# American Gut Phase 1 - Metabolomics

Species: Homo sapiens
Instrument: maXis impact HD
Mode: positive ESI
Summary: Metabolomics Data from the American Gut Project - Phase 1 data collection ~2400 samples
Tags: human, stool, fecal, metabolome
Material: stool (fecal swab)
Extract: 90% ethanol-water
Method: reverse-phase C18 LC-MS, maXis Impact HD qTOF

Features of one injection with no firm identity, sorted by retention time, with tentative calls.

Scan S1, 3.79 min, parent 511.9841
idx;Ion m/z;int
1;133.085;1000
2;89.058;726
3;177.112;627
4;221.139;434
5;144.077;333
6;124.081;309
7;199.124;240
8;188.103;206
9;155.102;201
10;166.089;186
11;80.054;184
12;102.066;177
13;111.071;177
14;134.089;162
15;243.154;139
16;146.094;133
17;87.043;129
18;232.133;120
Fragments with one fitting formula: 87.043 C4H7O2+.

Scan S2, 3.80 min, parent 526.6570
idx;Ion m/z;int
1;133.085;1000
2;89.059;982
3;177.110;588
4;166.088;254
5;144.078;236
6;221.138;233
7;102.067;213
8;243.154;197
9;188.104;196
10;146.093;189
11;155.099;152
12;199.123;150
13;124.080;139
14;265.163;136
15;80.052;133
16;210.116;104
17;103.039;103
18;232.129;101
Fragments with one fitting formula: 103.039 C4H7O3+, 89.059 C4H9O2+.

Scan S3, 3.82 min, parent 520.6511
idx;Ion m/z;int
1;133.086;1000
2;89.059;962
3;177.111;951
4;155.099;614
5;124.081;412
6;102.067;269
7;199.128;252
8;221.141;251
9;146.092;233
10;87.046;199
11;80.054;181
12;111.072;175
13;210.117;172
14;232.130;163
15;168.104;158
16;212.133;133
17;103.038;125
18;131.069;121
Fragments with one fitting formula: 103.038 C4H7O3+, 89.059 C4H9O2+.

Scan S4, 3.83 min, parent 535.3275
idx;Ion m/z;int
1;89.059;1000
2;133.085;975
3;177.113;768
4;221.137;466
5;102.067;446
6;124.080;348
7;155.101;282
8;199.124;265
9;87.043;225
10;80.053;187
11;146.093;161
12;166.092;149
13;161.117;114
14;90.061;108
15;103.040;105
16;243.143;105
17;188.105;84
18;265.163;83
Ion formula probably C30H47O8+. This scan alone may not settle the call. Estimated probability 0.75.

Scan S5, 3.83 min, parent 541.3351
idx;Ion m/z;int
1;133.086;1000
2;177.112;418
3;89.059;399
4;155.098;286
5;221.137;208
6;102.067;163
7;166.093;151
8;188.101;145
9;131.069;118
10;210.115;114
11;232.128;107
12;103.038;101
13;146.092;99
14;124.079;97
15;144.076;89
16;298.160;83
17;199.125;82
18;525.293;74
Ion formula probably C27H50NaO9+. This spectrum alone may not be enough to confirm it. Estimated probability 0.59.
Candidates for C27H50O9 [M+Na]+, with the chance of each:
- CCCCCCCCC(CC(=O)O)OC(=O)CC(CCCCCCC)OC1OC(C)C(O)C(O)C1O (in silico) 0.08
- CCCCCCCC(CC(=O)OC)OC(=O)CC(CCCCCCC)OC1OC(C)C(O)C(O)C1O (in silico) 0.03
- other 0.89

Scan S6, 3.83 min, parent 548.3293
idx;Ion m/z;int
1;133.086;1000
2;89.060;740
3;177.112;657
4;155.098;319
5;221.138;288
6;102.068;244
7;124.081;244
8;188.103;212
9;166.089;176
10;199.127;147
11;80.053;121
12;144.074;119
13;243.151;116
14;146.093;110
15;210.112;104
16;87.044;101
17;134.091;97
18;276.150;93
Fragments with one fitting formula: 133.086 C6H13O3+, 89.060 C4H9O2+, 87.044 C4H7O2+.

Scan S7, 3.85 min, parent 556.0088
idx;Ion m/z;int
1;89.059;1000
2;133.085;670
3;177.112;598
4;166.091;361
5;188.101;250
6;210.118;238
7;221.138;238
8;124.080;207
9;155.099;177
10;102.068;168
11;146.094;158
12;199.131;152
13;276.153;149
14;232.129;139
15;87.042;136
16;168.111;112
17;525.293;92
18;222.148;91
Fragments with one fitting formula: 89.059 C4H9O2+.

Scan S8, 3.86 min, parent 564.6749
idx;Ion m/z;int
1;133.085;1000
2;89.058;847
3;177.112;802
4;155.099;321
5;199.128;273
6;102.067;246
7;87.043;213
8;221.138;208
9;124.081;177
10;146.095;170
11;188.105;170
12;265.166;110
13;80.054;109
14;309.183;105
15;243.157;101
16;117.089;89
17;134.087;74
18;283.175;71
Fragments with one fitting formula: 146.095 C10H12N+, 87.043 C4H7O2+.

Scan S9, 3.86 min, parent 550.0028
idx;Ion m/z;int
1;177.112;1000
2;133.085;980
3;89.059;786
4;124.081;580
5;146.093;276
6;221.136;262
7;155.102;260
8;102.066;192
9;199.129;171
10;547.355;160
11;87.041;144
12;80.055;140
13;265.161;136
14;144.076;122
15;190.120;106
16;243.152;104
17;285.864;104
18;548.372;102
Fragments with one fitting formula: 144.076 C5H10N3O2+, 89.059 C4H9O2+.

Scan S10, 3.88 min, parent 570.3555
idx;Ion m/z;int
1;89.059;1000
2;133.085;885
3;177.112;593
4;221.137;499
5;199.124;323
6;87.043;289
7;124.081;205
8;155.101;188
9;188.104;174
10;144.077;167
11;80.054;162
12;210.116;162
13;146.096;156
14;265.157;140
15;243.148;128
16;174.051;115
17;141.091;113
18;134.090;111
Ion formula probably C30H53NO7P+. This scan alone may not settle the call. Estimated probability 0.81.

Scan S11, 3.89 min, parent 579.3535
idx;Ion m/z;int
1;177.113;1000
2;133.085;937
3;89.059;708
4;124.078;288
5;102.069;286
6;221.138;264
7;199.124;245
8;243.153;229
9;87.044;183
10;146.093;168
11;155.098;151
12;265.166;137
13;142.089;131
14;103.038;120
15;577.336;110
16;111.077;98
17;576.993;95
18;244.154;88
Ion formula probably C32H51O9+. This scan alone may not settle the call.

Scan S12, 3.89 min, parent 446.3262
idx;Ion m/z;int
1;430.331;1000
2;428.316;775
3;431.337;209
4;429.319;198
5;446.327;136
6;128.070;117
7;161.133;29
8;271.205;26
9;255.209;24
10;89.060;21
Ion formula C27H44NO4+; adduct and structure open.

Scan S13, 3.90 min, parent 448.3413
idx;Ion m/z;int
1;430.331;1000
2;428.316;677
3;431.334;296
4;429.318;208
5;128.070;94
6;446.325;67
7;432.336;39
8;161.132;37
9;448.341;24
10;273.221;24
Fragment formulas: 430.331 C27H44NO3+, 128.070 C6H10NO2+. Ion formula C27H46NO4+; adduct and structure open.

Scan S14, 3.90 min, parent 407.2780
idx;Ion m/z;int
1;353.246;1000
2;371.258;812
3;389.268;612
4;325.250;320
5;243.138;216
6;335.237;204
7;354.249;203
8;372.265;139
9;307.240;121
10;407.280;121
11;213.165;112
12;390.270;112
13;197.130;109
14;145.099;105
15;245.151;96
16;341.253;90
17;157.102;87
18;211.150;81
Main product ions: 389.268 C24H37O4+, 371.258 C24H35O3+, 353.246 C24H33O2+, 325.250 C23H33O+. Tentatively 3-alpha-7-beta-12-keto, CC(CCC(=O)O)C1CCC2C3C(O)CC4CC(O)CCC4(C)C3CC(=O)C12C (C24H38O5, [M+H]+). Likely class: Steroids and steroid derivatives. Estimated probability 0.55.
Candidates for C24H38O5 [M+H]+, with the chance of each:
- 3-alpha-7-beta-12-keto, CC(CCC(=O)O)C1CCC2C3C(O)CC4CC(O)CCC4(C)C3CC(=O)C12C 0.55
- 3alpha,12beta-Dihydroxy-11-oxo-5beta-cholan-24-oic Acid, CC(CCC(=O)O)C1CCC2C3CCC4CC(O)CCC4(C)C3C(=O)C(O)C12C 0.05
- CC(CCC(=O)O)C1CC(=O)C2C3CCC4CC(O)CCC4(C)C3CC(O)C12C 0.04
- other 0.36

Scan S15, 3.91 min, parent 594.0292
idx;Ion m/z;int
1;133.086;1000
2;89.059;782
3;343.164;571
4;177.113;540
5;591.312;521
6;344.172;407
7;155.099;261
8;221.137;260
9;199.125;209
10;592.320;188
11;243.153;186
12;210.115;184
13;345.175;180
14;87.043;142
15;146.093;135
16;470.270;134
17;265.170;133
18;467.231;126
Ion formula probably C25H20BrF3N3O4S+. This ion alone may not settle the call.
